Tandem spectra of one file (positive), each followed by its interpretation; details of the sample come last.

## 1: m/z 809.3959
**Strong (> 25 %)** 70.0655 [C4H8N+] 129.1023 [C6H13N2O+] 159.0918 [C10H11N2+] 244.1657
**Medium (5–25 %)** 72.0811 [C4H10N+] 80.9480 84.0809 [C5H10N+] 86.0966 [C5H12N+] 96.9218 110.0714 [C5H8N3+] 116.0707 [C5H10NO2+] 127.0868 [C6H11N2O+] 130.0652 [C9H8N+] 130.0863 [C6H12NO2+] 147.1129 [C6H15N2O2+] 155.0816 [C7H11N2O2+] 187.0865 [C11H11N2O+] 226.1551 301.1869 398.2400 649.4734 669.5192
C38H53N10O10+; most likely C38H52N10O10 as [M+H]+. No structure assigned. Likely class: Peptidomimetics. Retention 5.5 min.
Candidates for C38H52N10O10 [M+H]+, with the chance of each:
  NCCCCC(NC(=O)C1CCCN1C(=O)CNC(=O)C1CCCN1C(=O)C(Cc1c[nH]c2ccccc12)NC(=O)C(CC(N)=O)NC(=O)C1CCC(=O)N1)C(=O)O (in silico) (0.13)
  something else (0.87)

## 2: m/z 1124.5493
**Strong (> 25 %)** 713.3966 1124.5499 [C53H75N13NaO13+ precursor]
**Medium (5–25 %)** 129.1023 [C6H13N2O+] 291.1428 340.1289 473.2847 477.2214 559.3220 660.0031 679.2514 702.2968 714.3984 738.0413 813.3652 884.4385 885.4408 899.4752 900.4778 990.4380 1027.4945 1028.5006 1059.8877
C53H75N13NaO13+; most likely C53H75N13O13 as [M+Na]+. No structure assigned. Another ion of the same compound would help confirm this. Retention 6.5 min.

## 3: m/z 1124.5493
**Strong (> 25 %)** 1124.5499 [C53H75N13NaO13+ precursor]
**Medium (5–25 %)** 78.1087 78.1102 78.1138 84.0810 [C5H10N+] 129.1022 [C6H13N2O+] 138.0550 [C7H8NO2+] 462.2692 464.4602 473.2840 559.3222 560.2238 616.3427 702.2968 703.3008 713.3955 813.3650 814.3679 884.4397 885.4405 983.4727 1027.4945
C53H75N13NaO13+; most likely C53H75N13O13 as [M+Na]+. No structure assigned. Another ion of the same compound would help confirm this. Retention 6.7 min.

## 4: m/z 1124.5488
**Strong (> 25 %)** 110.0714 [C5H8N3+] 702.2986 713.3957 1124.5493 [C53H75N13NaO13+ precursor]
**Medium (5–25 %)** 91.8895 136.0871 [C7H10N3+] 192.0767 252.0982 402.2112 473.2849 559.3213 606.2295 616.3444 714.3999 793.5370 813.3640 814.3692 884.4388 885.4399 899.4717 930.4423 1027.4960
C53H75N13NaO13+; most likely C53H75N13O13 as [M+Na]+. No structure assigned. Another ion of the same compound would help confirm this. Retention 6.9 min.

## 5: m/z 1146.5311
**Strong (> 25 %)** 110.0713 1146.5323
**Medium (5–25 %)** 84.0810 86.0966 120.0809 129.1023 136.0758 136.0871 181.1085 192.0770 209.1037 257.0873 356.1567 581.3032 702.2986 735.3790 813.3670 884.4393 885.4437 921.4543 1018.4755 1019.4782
Low-mass fragments fit 86.0966 C5H12N+, 84.0810 C5H10N+. Retention 7.0 min.

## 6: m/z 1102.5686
**Strong (> 25 %)** 129.1023 [C6H13N2O+] 159.0918 [C10H11N2+] 226.1552 380.2296
**Medium (5–25 %)** 115.0867 [C5H11N2O+] 155.0816 [C7H11N2O2+] 213.1234 269.1612 283.1767 384.1672 461.2871 479.2988
**Weak (≤ 5 %)** 84.0810 [C5H10N+] 127.0867 130.0652 187.0868 [C11H11N2O+] 227.1588 252.1344 307.2130 325.2242 394.1512 890.4516
C53H76N13O13+; most likely C53H75N13O13 as [M+H]+. No structure assigned. Retention 7.3 min.

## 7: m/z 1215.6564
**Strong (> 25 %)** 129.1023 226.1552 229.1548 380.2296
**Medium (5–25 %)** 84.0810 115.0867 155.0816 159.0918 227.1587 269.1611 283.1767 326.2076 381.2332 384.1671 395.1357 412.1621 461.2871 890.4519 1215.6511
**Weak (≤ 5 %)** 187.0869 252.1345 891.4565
Low-mass fragments fit 115.0867 C5H11N2O+, 84.0810 C5H10N+. Retention 8.1 min.

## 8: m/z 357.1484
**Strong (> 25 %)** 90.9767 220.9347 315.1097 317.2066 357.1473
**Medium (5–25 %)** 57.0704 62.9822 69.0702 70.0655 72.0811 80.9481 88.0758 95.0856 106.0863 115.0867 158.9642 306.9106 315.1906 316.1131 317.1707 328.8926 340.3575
Low-mass fragments fit 115.0867 C5H11N2O+, 106.0863 C4H12NO2+, 88.0758 C4H10NO+, 72.0811 C4H10N+, 70.0655 C4H8N+, 69.0702 C5H9+, 57.0704 C4H9+. Retention 13.2 min.

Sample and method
Species: Viperidae (Kaznakovi's viper)
Mass spectrometer: Q Exactive
Material: venom
Treatment: no buffer (standard method)
Dataset: Testing native proteomics and metal binding on venom
Keywords: Kaznakovi's viper, venom
